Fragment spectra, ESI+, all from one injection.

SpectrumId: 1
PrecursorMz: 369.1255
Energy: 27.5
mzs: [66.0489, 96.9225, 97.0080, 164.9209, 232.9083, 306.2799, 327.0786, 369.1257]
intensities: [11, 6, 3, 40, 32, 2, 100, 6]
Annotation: Ion formula probably C21H22O4P+. This spectrum alone may not be enough to confirm it. The spectrum may be mixed. RT 11.4 min.
Peaks: m/z 327.0786 C18H16O4P+ loss of C3H6; m/z 369.1257 precursor
Possible structures for C21H21O4P [M+H]+ (probability): 0.12 2-Isopropylphenyl diphenyl phosphate, CC(C)c1ccccc1OP(=O)(Oc1ccccc1)Oc1ccccc1; 0.88 none of these

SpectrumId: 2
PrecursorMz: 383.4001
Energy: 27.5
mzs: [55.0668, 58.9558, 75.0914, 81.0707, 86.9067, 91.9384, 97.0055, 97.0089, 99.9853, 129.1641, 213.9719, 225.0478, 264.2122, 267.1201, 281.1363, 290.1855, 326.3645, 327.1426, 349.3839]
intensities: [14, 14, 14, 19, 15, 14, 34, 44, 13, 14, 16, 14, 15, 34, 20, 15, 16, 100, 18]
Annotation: Low-mass fragments fit 129.1641 C9H21+, 75.0914 C3H11N2+. No confident formula. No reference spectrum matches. The spectrum may be mixed. RT 6.9 min.

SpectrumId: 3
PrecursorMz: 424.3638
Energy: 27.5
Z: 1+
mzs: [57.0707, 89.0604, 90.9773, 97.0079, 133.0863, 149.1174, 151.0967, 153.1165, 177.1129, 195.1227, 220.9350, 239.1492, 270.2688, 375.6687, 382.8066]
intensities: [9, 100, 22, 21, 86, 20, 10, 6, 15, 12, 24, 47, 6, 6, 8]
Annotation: [M+NH4]+ of C22H46O6; a weak lead is Laureth-5, CCCCCCCCCCCCOCCOCCOCCOCCOCCO or something close to it. Class: Organooxygen compounds. RT 12.1 min.
Peaks: m/z 57.0707 C4H9+; m/z 149.1174 C7H17O3+; m/z 151.0967 C6H15O4+; m/z 195.1227 C8H19O5+; m/z 239.1492 C10H23O6+
Possible structures for C22H46O6 [M+NH4]+ (probability): 0.58 Laureth-5, CCCCCCCCCCCCOCCOCCOCCOCCOCCO; 0.11 CCCCCCCCCCC(C)OCCOCCOCCOCCOCCO; 0.31 none of these

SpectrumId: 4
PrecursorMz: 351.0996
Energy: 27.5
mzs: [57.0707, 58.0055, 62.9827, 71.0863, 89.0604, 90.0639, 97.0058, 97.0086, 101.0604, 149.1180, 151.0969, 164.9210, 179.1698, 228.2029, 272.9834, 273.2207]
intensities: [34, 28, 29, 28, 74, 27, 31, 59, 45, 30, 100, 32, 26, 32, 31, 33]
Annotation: The ion is C19H20KO4+. This ion alone may not settle the call. The spectrum may be mixed. RT 23.4 min.

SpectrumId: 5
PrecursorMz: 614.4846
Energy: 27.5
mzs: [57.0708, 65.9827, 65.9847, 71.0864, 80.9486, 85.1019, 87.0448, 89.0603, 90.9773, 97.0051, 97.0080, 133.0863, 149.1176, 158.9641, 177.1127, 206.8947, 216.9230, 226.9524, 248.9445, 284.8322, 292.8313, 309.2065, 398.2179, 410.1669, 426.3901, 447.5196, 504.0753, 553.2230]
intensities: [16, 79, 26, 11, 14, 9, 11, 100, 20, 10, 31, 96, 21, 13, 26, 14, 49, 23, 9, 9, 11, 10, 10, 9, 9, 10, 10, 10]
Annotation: Likely formula C31H64O10 ([M+NH4]+, ion C31H68NO10+). Some main peaks are unassigned, so the spectrum may be mixed. RT 3.1 min.

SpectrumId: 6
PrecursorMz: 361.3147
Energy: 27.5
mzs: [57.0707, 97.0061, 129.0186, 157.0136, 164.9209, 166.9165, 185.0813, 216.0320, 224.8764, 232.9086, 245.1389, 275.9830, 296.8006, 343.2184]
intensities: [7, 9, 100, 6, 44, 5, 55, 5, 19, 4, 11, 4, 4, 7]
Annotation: Low-mass fragments fit 157.0136 C6H5O5+, 129.0186 C5H5O4+. No confident formula. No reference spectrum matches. RT 3.7 min.

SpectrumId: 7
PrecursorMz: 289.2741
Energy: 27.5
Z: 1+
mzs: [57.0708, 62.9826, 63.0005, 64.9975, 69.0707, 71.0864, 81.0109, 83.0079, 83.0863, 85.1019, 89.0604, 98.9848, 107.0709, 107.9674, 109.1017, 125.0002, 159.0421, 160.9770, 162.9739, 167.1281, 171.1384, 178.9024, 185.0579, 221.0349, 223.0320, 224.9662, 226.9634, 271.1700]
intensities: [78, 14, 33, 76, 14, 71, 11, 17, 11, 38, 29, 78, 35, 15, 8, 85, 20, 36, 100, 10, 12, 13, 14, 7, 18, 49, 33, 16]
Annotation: Likely formula C17H36O3 ([M+H]+, ion C17H37O3+). Some main peaks are unassigned, so the spectrum may be mixed. The spectrum may be mixed. RT 27.7 min.

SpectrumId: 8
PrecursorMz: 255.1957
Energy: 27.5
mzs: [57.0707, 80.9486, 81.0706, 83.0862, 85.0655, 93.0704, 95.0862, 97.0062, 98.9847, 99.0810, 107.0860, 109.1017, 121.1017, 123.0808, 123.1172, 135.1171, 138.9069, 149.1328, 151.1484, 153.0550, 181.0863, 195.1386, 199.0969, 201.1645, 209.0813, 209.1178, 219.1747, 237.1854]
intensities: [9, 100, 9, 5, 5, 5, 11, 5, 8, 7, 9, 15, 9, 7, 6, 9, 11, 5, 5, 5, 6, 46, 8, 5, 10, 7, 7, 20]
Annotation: The ion is C15H27O3+. Some main peaks are unassigned, so the spectrum may be mixed. The spectrum may be mixed. RT 1.2 min.

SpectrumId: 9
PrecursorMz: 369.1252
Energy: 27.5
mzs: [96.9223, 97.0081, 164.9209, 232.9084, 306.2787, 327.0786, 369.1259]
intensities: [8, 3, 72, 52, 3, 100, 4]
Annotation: Ion formula probably C21H22O4P+. This spectrum alone may not be enough to confirm it. Some main peaks are unassigned, so the spectrum may be mixed. The spectrum may be mixed. RT 5.1 min.

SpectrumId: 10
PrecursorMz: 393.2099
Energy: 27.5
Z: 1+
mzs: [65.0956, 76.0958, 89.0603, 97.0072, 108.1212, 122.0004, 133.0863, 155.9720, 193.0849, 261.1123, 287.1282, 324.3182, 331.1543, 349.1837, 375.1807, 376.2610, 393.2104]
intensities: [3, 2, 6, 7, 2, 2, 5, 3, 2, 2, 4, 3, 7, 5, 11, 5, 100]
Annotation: The ion is C16H34NaO9+. This ion alone may not settle the call. The spectrum may be mixed. RT 0.8 min.

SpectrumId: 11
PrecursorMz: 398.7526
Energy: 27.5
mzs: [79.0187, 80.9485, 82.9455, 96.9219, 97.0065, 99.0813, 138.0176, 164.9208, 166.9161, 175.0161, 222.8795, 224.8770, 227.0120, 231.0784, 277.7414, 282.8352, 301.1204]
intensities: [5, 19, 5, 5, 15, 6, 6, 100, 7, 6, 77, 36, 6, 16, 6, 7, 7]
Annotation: Reads as inorganic or metal-containing ion. RT 1.3 min.

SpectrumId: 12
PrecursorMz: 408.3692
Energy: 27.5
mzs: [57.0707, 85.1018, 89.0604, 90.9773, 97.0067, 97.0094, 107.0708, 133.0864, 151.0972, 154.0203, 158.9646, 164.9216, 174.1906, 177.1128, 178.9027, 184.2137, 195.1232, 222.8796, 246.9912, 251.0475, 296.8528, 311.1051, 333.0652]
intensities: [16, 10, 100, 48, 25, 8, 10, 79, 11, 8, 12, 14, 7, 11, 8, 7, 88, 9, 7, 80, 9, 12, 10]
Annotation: Ion formula probably C22H50NO5+. The spectrum may be mixed. RT 11.7 min.
Peaks: m/z 57.0707 C4H9+; m/z 85.1018 C6H13+; m/z 107.0708 C4H11O3+; m/z 151.0972 C6H15O4+; m/z 195.1232 C8H19O5+
Possible structures for C22H46O5 [M+NH4]+ (probability): 0.39 2-[2-[2-(2-tetradecoxyethoxy)ethoxy]ethoxy]ethanol, CCCCCCCCCCCCCCOCCOCCOCCOCCO; 0.03 CCCCCCCCCCCCC(C)OCCOCCOCCOCCO (in silico); 0.58 none of these

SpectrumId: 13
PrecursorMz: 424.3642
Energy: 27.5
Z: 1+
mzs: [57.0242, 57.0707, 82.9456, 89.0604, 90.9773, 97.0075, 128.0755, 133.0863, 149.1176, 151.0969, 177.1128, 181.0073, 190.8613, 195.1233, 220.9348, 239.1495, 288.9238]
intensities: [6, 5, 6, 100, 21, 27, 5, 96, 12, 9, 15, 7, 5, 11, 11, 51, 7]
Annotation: Likely Laureth-5, CCCCCCCCCCCCOCCOCCOCCOCCOCCO or a close isomer (C22H46O6, [M+NH4]+). Class: Organooxygen compounds. RT 12.6 min.
Peaks: m/z 57.0707 C4H9+; m/z 149.1176 C7H17O3+; m/z 151.0969 C6H15O4+; m/z 195.1233 C8H19O5+; m/z 239.1495 C10H23O6+
Possible structures for C22H46O6 [M+NH4]+ (probability): 0.47 Laureth-5, CCCCCCCCCCCCOCCOCCOCCOCCOCCO; 0.17 CCCCCCCCCCC(C)OCCOCCOCCOCCOCCO; 0.09 CCCCCCCCCC(CC)OCCOCCOCCOCCOCCO; 0.04 CCCCCCCC(CCCC)OCCOCCOCCOCCOCCO; 0.23 none of these

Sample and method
Instrument: Thermo Q Exactive Orbitrap
Study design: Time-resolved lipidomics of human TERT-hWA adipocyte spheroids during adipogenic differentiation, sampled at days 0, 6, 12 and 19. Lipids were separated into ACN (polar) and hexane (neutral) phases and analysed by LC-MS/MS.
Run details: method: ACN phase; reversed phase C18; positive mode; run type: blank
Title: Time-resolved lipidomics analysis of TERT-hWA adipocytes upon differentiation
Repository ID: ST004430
